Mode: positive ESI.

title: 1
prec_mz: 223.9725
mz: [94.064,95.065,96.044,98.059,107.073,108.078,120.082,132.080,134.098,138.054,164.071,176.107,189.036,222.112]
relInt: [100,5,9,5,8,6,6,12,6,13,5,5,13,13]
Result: Unknown. tR 0.2 min.

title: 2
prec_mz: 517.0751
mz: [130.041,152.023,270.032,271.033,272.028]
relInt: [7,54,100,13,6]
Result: Best ion formula, uncertain: C16H20F2N6NaO6S2+. Likely class: Nucleoside and nucleotide analogues. tR 0.7 min.

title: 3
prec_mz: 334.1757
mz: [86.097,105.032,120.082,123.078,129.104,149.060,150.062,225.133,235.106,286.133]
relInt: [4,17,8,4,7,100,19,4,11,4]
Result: Ranked ion formulas (unconfirmed): C17H24N3O4+ 0.10. tR 2.8 min.

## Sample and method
Organism: Homo sapiens
Acquired on: maXis
Preparation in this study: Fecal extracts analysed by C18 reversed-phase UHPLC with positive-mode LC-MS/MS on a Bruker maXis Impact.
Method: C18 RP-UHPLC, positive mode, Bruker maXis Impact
Material: feces
Treatment: ketone supplementation with ketogenic diet
Time: post supplementation
Project: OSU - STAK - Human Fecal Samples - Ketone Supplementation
